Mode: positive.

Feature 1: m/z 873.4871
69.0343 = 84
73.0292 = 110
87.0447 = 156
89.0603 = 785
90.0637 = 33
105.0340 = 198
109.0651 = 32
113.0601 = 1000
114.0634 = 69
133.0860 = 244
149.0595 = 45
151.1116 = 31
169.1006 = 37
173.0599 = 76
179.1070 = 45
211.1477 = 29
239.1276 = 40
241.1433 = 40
Small ions: 89.0603 C4H9O2+, 87.0447 C4H7O2+, 73.0292 C3H5O2+. No formula scored well. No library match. Eluted at 846 s.

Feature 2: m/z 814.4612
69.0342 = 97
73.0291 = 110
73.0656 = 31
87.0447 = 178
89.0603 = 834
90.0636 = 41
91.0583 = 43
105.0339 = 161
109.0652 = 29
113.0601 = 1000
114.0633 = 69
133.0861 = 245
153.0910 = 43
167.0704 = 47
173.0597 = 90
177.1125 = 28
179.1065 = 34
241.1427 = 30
Small ions: 89.0603 C4H9O2+, 87.0447 C4H7O2+, 73.0291 C3H5O2+. No formula scored well. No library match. Eluted at 846 s.

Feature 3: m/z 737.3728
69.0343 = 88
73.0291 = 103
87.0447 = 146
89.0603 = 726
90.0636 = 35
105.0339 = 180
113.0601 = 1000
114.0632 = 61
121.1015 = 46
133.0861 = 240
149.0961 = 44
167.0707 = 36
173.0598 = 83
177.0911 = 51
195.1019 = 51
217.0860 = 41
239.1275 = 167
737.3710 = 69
Small ions: 89.0603 C4H9O2+, 87.0447 C4H7O2+, 73.0291 C3H5O2+. Formula candidates: C38H57O14+ 0.12. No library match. Eluted at 847 s.

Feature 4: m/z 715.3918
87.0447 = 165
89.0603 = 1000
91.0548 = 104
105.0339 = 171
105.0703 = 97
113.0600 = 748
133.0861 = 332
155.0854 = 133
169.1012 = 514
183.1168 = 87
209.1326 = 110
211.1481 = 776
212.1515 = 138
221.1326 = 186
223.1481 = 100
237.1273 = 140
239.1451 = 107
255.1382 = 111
Small ions: 89.0603 C4H9O2+, 87.0447 C4H7O2+. Formula candidates: C36H59O14+ 0.18. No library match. Eluted at 847 s.

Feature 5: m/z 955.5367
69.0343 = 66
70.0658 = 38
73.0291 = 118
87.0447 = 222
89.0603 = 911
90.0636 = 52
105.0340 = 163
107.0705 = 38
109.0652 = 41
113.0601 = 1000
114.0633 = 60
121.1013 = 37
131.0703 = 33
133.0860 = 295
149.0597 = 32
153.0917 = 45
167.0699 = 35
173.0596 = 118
Small ions: 89.0603 C4H9O2+, 87.0447 C4H7O2+, 73.0291 C3H5O2+. No formula scored well. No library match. Eluted at 847 s.

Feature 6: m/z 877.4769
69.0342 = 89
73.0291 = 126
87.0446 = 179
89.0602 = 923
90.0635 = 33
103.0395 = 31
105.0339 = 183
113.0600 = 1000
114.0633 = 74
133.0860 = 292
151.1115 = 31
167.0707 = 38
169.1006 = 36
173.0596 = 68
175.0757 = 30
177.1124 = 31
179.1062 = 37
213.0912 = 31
Small ions: 89.0602 C4H9O2+, 87.0446 C4H7O2+, 73.0291 C3H5O2+. No formula scored well. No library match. Eluted at 847 s.

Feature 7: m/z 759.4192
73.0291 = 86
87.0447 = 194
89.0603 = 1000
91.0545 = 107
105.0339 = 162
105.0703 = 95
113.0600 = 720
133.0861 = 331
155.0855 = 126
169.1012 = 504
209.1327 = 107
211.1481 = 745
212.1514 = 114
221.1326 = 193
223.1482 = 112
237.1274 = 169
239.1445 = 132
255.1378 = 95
Small ions: 89.0603 C4H9O2+, 87.0447 C4H7O2+, 73.0291 C3H5O2+. Formula candidates: C38H63O15+ 0.15. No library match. Eluted at 848 s.

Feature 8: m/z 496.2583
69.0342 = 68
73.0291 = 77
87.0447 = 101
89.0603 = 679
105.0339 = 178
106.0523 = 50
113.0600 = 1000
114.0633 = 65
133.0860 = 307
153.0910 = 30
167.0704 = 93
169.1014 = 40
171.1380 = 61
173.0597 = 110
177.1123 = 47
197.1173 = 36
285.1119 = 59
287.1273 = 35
Small ions: 89.0603 C4H9O2+, 87.0447 C4H7O2+, 73.0291 C3H5O2+. No formula scored well. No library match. Eluted at 848 s.

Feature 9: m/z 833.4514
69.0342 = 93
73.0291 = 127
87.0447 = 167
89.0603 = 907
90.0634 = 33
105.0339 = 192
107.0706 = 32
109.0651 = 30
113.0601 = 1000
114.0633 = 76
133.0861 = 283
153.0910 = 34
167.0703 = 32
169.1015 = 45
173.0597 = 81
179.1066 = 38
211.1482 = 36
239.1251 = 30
Small ions: 89.0603 C4H9O2+, 87.0447 C4H7O2+, 73.0291 C3H5O2+. No formula scored well. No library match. Eluted at 849 s.

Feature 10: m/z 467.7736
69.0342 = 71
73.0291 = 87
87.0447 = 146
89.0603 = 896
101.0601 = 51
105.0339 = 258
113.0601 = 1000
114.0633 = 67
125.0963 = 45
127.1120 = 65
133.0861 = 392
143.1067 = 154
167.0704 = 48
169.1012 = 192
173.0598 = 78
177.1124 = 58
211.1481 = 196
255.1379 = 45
Small ions: 89.0603 C4H9O2+, 87.0447 C4H7O2+, 73.0291 C3H5O2+. No formula scored well. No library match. Eluted at 850 s.

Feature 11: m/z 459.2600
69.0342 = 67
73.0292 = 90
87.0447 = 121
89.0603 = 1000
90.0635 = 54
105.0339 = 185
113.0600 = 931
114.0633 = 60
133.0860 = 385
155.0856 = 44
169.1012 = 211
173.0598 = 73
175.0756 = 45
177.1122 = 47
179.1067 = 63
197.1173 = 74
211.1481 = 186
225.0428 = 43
Small ions: 89.0603 C4H9O2+, 87.0447 C4H7O2+, 73.0292 C3H5O2+. Formula candidates: C23H39O9+ 0.50. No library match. Eluted at 850 s.

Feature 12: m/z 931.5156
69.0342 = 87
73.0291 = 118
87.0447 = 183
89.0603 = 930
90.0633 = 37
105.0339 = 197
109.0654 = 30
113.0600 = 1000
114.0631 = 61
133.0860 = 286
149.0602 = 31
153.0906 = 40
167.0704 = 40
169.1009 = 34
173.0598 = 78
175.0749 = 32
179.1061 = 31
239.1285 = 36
Small ions: 89.0603 C4H9O2+, 87.0447 C4H7O2+, 73.0291 C3H5O2+. No formula scored well. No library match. Eluted at 850 s.

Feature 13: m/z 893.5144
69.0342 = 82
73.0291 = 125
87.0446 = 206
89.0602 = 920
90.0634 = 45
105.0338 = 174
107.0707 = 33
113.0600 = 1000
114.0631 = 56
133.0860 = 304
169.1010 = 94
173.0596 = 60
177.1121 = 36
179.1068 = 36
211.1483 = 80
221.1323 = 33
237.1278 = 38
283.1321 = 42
Small ions: 89.0602 C4H9O2+, 87.0446 C4H7O2+, 73.0291 C3H5O2+. No formula scored well. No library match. Eluted at 850 s.

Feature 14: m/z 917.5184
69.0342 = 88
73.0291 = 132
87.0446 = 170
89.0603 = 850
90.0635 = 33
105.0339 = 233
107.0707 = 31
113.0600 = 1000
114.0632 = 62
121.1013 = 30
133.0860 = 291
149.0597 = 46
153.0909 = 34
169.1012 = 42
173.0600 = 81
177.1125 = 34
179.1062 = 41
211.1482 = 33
Small ions: 89.0603 C4H9O2+, 87.0446 C4H7O2+, 73.0291 C3H5O2+. No formula scored well. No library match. Eluted at 851 s.

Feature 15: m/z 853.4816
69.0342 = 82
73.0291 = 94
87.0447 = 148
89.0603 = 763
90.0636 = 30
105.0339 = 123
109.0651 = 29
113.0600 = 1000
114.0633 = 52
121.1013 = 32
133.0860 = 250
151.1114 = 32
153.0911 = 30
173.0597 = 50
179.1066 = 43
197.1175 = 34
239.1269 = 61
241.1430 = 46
Small ions: 89.0603 C4H9O2+, 87.0447 C4H7O2+, 73.0291 C3H5O2+. No formula scored well. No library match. Eluted at 851 s.

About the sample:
Organism: Theonella swinhoei
MS platform: Q Exactive
Strain: yellow chemotype
Title: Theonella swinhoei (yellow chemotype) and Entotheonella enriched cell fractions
